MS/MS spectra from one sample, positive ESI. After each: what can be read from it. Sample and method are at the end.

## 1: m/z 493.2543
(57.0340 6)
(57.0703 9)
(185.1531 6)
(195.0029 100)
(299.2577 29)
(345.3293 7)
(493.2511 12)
Probably LPG 15:0, C21H43O9P, as [M+Na]+. Estimated probability 0.88. Eluted at 356 s.
Peaks:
- m/z 493.2511 C21H43NaO9P+ precursor
- m/z 299.2577 C18H35O3+
- m/z 195.0029 C3H9NaO6P+
- m/z 185.1531 C11H21O2+
- m/z 57.0703 C4H9+
- m/z 57.0340 C3H5O+

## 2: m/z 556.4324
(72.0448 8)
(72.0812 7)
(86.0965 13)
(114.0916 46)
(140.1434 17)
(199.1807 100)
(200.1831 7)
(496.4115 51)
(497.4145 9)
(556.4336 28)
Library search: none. Candidate ion formulas, none certain: C30H58N3O6+, score 0.39. Mass differences fit C2H4O2 to 496.4115. Low-mass fragments fit 140.1434 C9H18N+, 114.0916 C6H12NO+, 86.0965 C5H12N+, 72.0812 C4H10N+, 72.0448 C3H6NO+. Eluted at 275 s.

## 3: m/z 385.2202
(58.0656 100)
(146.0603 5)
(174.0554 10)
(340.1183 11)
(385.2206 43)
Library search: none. Formula: undetermined. Low-mass fragments fit 58.0656 C3H8N+. Eluted at 163 s.

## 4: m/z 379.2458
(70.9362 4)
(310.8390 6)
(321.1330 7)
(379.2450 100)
Composition C20H36NaO5+; not identified further. This ion alone may not settle the call. Eluted at 334 s.

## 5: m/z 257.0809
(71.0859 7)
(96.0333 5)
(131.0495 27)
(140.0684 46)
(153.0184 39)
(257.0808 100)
Composition C15H13O4+; not identified further. Estimated probability 1.00. Eluted at 299 s.
Peaks:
- m/z 257.0808 C15H13O4+ precursor
- m/z 153.0184 C7H5O4+
- m/z 131.0495 C9H7O+

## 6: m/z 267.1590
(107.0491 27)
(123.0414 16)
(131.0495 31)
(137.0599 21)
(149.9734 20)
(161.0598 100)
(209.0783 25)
Tentative composition C15H23O4+. Eluted at 258 s.

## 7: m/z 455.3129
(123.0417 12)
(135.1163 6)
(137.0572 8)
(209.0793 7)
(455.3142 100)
Tentative composition C27H44NaO4+. Estimated probability 0.81. Eluted at 327 s.
Peaks:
- m/z 455.3142 C27H44NaO4+ precursor
- m/z 209.0793 C9H14NaO4+
- m/z 137.0572 C6H10NaO2+
- m/z 135.1163 C10H15+
- m/z 123.0417 C5H8NaO2+

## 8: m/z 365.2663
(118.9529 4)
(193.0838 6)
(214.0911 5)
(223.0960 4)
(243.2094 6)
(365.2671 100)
Tentative composition C20H38NaO4+. Eluted at 336 s.

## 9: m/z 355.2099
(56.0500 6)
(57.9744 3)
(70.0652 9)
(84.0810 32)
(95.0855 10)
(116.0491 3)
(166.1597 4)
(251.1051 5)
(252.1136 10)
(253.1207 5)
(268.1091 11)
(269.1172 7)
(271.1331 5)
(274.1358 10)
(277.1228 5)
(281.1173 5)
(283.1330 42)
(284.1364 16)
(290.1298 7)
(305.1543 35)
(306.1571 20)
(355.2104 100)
Composition C22H28NO3+; not identified further. The selected precursor is its M+1 isotope peak. Estimated probability 0.94. Eluted at 279 s.

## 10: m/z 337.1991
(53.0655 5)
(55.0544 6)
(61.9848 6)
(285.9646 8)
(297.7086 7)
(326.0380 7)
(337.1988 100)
Tentative composition C17H30NaO5+. This ion alone may not settle the call. Eluted at 206 s.

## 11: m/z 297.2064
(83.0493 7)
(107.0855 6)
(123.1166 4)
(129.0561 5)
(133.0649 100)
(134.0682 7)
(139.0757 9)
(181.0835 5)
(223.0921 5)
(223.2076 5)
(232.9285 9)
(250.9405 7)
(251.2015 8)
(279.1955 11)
Tentative composition C17H29O4+. Estimated probability 0.78. Eluted at 312 s.
Peaks:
- m/z 279.1955 C17H27O3+ (H2O lost)
- m/z 251.2015 C16H27O2+ (CH2O2 lost)
- m/z 139.0757 C8H11O2+
- m/z 133.0649 C9H9O+
- m/z 123.1166 C9H15+
- m/z 107.0855 C8H11+
- m/z 83.0493 C5H7O+

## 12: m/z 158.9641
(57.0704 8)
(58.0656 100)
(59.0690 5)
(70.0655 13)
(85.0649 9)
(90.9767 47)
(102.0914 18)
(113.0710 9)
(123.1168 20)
Reads as inorganic or metal-containing ion. A better scan would help confirm this. Estimated probability 0.77. Eluted at 16 s.

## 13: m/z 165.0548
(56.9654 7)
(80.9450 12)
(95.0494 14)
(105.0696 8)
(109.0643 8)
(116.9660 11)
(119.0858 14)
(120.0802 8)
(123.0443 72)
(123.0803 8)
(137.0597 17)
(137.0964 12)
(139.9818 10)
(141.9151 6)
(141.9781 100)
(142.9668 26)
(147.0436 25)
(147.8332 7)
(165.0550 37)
Tentative composition C9H9O3+. Eluted at 57 s.

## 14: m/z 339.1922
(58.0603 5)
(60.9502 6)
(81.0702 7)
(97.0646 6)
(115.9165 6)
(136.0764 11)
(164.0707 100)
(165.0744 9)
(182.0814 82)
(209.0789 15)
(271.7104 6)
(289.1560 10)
Tentative composition C17H27N2O5+. This ion alone may not settle the call. Estimated probability 0.75. Eluted at 199 s.
Peaks:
- m/z 182.0814 C9H12NO3+
- m/z 164.0707 C9H10NO2+
- m/z 136.0764 C8H10NO+
- m/z 97.0646 C6H9O+
- m/z 81.0702 C6H9+

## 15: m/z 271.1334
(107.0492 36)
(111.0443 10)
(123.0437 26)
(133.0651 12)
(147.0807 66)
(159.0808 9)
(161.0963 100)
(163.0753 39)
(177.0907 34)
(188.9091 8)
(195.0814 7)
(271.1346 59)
C17H19O3+; most likely C17H18O3 as [M+H]+. No structure assigned. Estimated probability 0.82. Eluted at 208 s.
Peaks:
- m/z 271.1346 C17H19O3+ precursor
- m/z 195.0814 C14H11O+ (C3H8O2 lost)
- m/z 177.0907 C11H13O2+ (C6H6O lost)
- m/z 163.0753 C10H11O2+
- m/z 161.0963 C11H13O+
- m/z 159.0808 C11H11O+
- m/z 147.0807 C10H11O+
- m/z 133.0651 C9H9O+
- m/z 123.0437 C7H7O2+
- m/z 111.0443 C6H7O2+
- m/z 107.0492 C7H7O+

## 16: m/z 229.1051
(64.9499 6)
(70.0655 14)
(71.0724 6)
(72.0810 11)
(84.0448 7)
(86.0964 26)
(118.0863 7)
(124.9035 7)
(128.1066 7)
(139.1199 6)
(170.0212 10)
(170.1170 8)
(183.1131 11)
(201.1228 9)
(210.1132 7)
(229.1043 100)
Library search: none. Formula: undetermined. Low-mass fragments fit 118.0863 C5H12NO2+, 86.0964 C5H12N+, 84.0448 C4H6NO+, 72.0810 C4H10N+, 70.0655 C4H8N+. Eluted at 28 s.

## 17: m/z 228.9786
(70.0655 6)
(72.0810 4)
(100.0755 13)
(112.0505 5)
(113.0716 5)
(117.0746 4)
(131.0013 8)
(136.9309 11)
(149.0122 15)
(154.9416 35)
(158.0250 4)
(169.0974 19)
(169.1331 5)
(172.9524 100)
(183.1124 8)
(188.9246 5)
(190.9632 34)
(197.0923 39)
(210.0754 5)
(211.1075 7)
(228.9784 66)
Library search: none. Formula: undetermined. Mass differences fit HPO3 to 149.0122. Eluted at 20 s.

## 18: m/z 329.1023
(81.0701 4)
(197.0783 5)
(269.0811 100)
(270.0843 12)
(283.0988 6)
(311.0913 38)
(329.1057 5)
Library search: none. Candidate ion formulas, none certain: C18H17O6+, score 0.97. If right, neutral C18H16O6, [M+H]+. Under C18H17O6+: main product ions: 311.0913 C18H15O5+, 269.0811 C16H13O4+, 81.0701 C6H9+. Mass differences fit H2O to 311.0913, C2H4O2 to 269.0811. Eluted at 227 s.

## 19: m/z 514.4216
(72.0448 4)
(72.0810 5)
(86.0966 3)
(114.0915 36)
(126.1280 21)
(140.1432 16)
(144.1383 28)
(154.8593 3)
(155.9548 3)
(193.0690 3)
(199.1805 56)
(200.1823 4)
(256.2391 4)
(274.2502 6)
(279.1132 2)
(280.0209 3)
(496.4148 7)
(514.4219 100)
C28H56N3O5+; most likely C28H55N3O5 as [M+H]+. No structure assigned. Estimated probability 0.70. Eluted at 252 s.
Peaks:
- m/z 514.4219 C28H56N3O5+ precursor
- m/z 256.2391 C14H30N3O+
- m/z 199.1805 C11H23N2O+
- m/z 144.1383 C8H18NO+
- m/z 140.1432 C9H18N+
- m/z 126.1280 C8H16N+
- m/z 114.0915 C6H12NO+
- m/z 86.0966 C5H12N+
- m/z 72.0810 C4H10N+
- m/z 72.0448 C3H6NO+

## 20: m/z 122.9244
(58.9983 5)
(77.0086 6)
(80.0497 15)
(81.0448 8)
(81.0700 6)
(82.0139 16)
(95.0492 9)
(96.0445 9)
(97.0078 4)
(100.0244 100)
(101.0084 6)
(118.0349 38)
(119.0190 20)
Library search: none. Formula: undetermined. Eluted at 17 s.

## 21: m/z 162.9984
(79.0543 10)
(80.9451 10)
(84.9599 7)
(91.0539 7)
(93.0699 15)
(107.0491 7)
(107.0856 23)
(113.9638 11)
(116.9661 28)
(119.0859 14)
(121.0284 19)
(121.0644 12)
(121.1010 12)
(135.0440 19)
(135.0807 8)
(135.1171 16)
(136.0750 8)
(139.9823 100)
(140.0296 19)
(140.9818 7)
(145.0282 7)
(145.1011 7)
Reads as inorganic or metal-containing ion. A better scan would help confirm this. Estimated probability 0.78. Eluted at 165 s.

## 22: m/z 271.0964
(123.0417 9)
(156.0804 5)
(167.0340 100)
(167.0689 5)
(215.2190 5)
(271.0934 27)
[M+H]+ of C16H14O4; a weak lead is 5-hydroxy-7-methoxy-2-phenyl-2,3-dihydrochromen-4-one, COc1cc(O)c2c(c1)OC(c1ccccc1)CC2=O or something close to it. Estimated probability 0.52. Eluted at 359 s.
Peaks:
- m/z 167.0340 C8H7O4+
Ranked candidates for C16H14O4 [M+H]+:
- 5-hydroxy-7-methoxy-2-phenyl-2,3-dihydrochromen-4-one, COc1cc(O)c2c(c1)OC(c1ccccc1)CC2=O, p=0.27
- Alpinetin, COc1cc(O)cc2c1C(=O)CC(c1ccccc1)O2, p=0.03
- 6-hydroxy-8-methoxy-2-phenyl-2,3-dihydrochromen-4-one, COc1cc(O)cc2c1OC(c1ccccc1)CC2=O, p=0.03
- other, p=0.67

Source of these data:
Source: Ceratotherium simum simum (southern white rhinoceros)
Mass spectrometer: Q Exactive
Preparation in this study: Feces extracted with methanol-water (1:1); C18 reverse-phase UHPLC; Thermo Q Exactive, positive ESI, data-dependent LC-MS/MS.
This injection: method: C18 reverse phase, positive ESI, Q Exactive; material: feces; extract: methanol-water (1:1); sex: male; health: healthy
Dataset: SD Zoo - Rhino fecal samples 2019
Keywords: Rhino, fecal
